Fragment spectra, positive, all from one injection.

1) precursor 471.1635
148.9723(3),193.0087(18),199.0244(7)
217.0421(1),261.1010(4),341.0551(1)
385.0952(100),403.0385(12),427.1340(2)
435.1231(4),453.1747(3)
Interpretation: Tentative composition C25H27O9+. This ion alone may not settle the call. Retention time: 634 s.

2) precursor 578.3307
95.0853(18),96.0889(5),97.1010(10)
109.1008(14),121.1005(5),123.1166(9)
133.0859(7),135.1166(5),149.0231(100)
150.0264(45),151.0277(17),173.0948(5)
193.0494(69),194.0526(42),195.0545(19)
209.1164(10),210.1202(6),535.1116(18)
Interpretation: Low-mass fragments fit 135.1166 C10H15+, 133.0859 C6H13O3+, 123.1166 C9H15+, 121.1005 C9H13+, 109.1008 C8H13+, 97.1010 C7H13+, 95.0853 C7H11+. Retention time: 654 s.

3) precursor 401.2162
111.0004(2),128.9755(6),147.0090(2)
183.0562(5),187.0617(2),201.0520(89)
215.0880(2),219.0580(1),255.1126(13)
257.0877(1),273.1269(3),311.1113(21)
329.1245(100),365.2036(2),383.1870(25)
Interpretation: The ion is C20H33O8+. This scan alone may not settle the call. Much of the strong signal is not assigned to this ion. Retention time: 637 s.

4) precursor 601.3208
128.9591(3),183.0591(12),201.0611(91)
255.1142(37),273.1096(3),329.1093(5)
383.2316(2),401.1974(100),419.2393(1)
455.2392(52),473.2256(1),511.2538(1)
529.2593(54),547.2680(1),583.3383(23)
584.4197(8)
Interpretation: The ion is C30H49O12+. This scan alone may not settle the call. Retention time: 693 s.

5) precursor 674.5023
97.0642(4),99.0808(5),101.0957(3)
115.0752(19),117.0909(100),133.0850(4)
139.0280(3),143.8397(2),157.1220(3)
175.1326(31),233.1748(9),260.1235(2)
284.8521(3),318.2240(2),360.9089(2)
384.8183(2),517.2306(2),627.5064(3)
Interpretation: Tentatively PPG (11), CC(O)COC(C)COC(C)COC(C)COC(C)COC(C)COC(C)COC(C)COC(C)COC(C)COC(C)CO (C33H68O12, [M+NH4]+). Likely class: Organooxygen compounds. Estimated probability 0.70. Retention time: 653 s.
Possible structures for C33H68O12 [M+NH4]+ (probability): PPG (11), CC(O)COC(C)COC(C)COC(C)COC(C)COC(C)COC(C)COC(C)COC(C)COC(C)COC(C)CO (70%); something else (30%)
Annotated peaks: 233.1748 C12H25O4+; 175.1326 C9H19O3+; 117.0909 C6H13O2+; 115.0752 C6H11O2+; 99.0808 C6H11O+

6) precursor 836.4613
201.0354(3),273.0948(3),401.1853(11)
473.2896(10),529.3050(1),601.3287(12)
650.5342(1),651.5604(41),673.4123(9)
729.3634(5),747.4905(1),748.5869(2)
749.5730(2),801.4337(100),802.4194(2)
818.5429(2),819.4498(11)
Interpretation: Tentative composition C40H70NO17+. This scan alone may not settle the call. Retention time: 690 s.

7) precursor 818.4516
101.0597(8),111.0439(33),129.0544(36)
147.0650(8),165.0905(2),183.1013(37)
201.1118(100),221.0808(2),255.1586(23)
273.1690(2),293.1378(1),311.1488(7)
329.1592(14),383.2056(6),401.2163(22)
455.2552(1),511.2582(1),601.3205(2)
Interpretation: C40H68NO16+; most likely C40H64O16 as [M+NH4]+. No structure assigned. Estimated probability 0.73. Retention time: 687 s.
Possible structures for C40H64O16 [M+NH4]+ (probability): O=C1CCCCC(=O)OCCCCOC(=O)CCCCC(=O)OCCCCOC(=O)CCCCC(=O)OCCCCOC(=O)CCCCC(=O)OCCCCO1 (36%); something else (64%)
Annotated peaks: 401.2163 C20H33O8+; 383.2056 C20H31O7+; 329.1592 C16H25O7+; 311.1488 C16H23O6+; 255.1586 C14H23O4+; 201.1118 C10H17O4+; 183.1013 C10H15O3+; 147.0650 C6H11O4+; 129.0544 C6H9O3+; 111.0439 C6H7O2+; 101.0597 C5H9O2+

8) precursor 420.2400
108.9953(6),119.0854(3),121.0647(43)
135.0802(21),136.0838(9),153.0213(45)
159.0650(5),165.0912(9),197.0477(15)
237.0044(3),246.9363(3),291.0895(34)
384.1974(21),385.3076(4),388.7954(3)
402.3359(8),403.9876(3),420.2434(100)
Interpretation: Formula candidates: C20H38NO6S+ (68% of fragment height). Low-mass fragments fit 165.0912 C10H13O2+, 159.0650 C7H11O4+, 135.0802 C9H11O+, 121.0647 C8H9O+, 119.0854 C9H11+. Retention time: 657 s.

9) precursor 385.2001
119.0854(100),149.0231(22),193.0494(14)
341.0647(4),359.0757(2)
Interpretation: Tentative composition C23H29O5+. Estimated probability 0.68. Retention time: 672 s.
Annotated peaks: 193.0494 C10H9O4+; 149.0231 C8H5O3+; 119.0854 C9H11+

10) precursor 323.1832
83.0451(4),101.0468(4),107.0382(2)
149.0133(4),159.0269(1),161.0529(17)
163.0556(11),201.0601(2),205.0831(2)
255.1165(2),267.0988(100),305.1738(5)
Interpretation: Tentative composition C18H27O5+. This scan alone may not settle the call. Much of the strong signal is not assigned to this ion. Retention time: 641 s.

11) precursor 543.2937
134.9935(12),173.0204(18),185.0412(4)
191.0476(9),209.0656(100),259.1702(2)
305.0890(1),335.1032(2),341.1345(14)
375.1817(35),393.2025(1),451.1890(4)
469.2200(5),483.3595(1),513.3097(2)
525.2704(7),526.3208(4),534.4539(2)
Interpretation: Tentative composition C31H43O8+. This scan alone may not settle the call. Estimated probability 0.69. Retention time: 662 s.
Annotated peaks: 469.2200 C27H33O7+; 209.0656 C7H13O7+

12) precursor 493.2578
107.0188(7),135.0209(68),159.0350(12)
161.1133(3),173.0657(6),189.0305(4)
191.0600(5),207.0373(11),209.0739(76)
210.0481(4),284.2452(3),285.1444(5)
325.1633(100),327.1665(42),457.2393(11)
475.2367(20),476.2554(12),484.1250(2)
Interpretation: The ion is C30H37O6+. This scan alone may not settle the call. Much of the strong signal is not assigned to this ion. Retention time: 679 s.

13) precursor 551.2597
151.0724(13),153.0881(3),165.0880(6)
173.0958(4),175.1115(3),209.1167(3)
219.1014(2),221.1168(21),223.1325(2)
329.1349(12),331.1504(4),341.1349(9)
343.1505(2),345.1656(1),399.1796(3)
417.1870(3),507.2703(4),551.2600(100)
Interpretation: Tentative composition C30H40NaO8+. This scan alone may not settle the call. Estimated probability 0.76. Retention time: 675 s.
Annotated peaks: 551.2600 C30H40NaO8+ (precursor); 507.2703 C29H40NaO6+; 417.1870 C21H30NaO7+; 399.1796 C23H27O6+; 345.1656 C18H26NaO5+; 343.1505 C18H24NaO5+; 341.1349 C18H22NaO5+; 331.1504 C17H24NaO5+; 329.1349 C17H22NaO5+; 223.1325 C13H19O3+; 221.1168 C13H17O3+; 219.1014 C13H15O3+; 209.1167 C12H17O3+; 175.1115 C12H15O+; 173.0958 C12H13O+; 165.0880 C8H14NaO2+; 153.0881 C7H14NaO2+; 151.0724 C7H12NaO2+

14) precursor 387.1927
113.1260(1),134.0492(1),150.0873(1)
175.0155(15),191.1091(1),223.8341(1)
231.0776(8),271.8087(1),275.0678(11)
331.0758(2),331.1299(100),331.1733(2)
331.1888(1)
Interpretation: Formula candidates: C19H32O6P+ (70% of fragment height). Losses from the precursor: C4H8 to 331.1299. Retention time: 677 s.

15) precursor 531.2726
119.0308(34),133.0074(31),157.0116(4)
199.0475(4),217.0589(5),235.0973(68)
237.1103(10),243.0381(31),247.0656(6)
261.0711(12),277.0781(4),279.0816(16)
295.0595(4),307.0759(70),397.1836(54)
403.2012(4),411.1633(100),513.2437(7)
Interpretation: Tentative composition C33H39O6+. This ion alone may not settle the call. Much of the strong signal is not assigned to this ion. Retention time: 636 s.

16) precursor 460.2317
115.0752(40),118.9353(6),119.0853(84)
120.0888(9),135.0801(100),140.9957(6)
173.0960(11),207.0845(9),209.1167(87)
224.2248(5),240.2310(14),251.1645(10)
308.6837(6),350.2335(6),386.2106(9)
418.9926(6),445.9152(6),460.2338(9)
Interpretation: Low-mass fragments fit 135.0801 C9H11O+, 119.0853 C9H11+, 115.0752 C6H11O2+. Retention time: 673 s.

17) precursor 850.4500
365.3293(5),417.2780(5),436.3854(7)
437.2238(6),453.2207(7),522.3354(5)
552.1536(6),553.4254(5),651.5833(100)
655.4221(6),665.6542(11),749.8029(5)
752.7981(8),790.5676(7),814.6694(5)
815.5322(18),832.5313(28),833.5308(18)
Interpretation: Tentative composition C42H69NNaO15+. This scan alone may not settle the call. Much of the strong signal is not assigned to this ion. Retention time: 646 s.

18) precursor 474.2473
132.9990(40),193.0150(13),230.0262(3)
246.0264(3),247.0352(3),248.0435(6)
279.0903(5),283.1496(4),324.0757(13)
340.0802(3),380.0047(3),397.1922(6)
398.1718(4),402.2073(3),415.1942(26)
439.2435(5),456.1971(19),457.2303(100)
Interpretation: Tentative composition C26H36NO7+. This scan alone may not settle the call. Much of the strong signal is not assigned to this ion. Retention time: 686 s.

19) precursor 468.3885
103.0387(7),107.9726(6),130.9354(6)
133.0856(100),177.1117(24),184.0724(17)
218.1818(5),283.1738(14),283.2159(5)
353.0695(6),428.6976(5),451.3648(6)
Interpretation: [M+NH4]+ of C24H50O7; a weak lead is Hexaethylene glycol monododecyl ether, CCCCCCCCCCCCOCCOCCOCCOCCOCCOCCO or something close to it. Likely class: Organooxygen compounds. Estimated probability 0.52. Retention time: 680 s.
Possible structures for C24H50O7 [M+NH4]+ (probability): Hexaethylene glycol monododecyl ether, CCCCCCCCCCCCOCCOCCOCCOCCOCCOCCO (31%); something else (69%)
Annotated peaks: 283.1738 C12H27O7+; 103.0387 C4H7O3+

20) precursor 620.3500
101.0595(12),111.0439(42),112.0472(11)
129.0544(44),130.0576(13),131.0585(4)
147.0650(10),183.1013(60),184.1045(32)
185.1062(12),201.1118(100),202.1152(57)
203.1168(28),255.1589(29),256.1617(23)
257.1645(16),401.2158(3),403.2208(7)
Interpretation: Low-mass fragments fit 147.0650 C6H11O4+, 129.0544 C6H9O3+, 111.0439 C6H7O2+, 101.0595 C5H9O2+. Retention time: 694 s.

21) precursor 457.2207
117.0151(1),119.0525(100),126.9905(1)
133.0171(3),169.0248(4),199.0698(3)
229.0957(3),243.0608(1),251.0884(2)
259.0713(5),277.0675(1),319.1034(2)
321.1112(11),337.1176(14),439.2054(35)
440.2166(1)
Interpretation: Tentative composition C26H33O7+. This ion alone may not settle the call. Much of the strong signal is not assigned to this ion. Retention time: 684 s.

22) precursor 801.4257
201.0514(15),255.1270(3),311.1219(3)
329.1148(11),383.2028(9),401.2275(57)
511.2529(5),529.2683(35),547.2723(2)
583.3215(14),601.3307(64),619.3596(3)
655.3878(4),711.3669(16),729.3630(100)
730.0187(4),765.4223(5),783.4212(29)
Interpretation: Tentative composition C40H65O16+. This scan alone may not settle the call. Retention time: 689 s.

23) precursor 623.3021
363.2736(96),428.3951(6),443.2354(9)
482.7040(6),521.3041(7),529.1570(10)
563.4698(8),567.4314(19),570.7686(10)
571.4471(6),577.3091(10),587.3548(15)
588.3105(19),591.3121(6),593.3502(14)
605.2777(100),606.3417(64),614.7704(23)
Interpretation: Tentative composition C30H48NaO12+. This scan alone may not settle the call. Retention time: 700 s.

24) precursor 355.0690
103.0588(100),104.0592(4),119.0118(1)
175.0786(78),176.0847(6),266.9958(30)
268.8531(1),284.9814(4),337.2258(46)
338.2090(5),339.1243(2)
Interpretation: Likely siloxane background ion. This scan alone may not settle the call. Estimated probability 0.93. Retention time: 685 s.

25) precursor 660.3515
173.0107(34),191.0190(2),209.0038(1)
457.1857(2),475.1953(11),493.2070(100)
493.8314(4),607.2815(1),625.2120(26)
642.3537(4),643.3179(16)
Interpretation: The ion is C39H50NO8+. Likely class: Benzene and substituted derivatives. This scan alone may not settle the call. Estimated probability 0.96. Retention time: 700 s.
Annotated peaks: 493.2070 C28H31NO7+•

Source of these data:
Species: Homo sapiens
Instrument: LTQ Orbitrap Velos
Preparation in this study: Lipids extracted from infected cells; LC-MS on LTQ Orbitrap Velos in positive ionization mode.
Time: 0 h post-infection
Treatment: mock infection
Strain: 2B4
Dose: MOI 5
Material: cells
Method: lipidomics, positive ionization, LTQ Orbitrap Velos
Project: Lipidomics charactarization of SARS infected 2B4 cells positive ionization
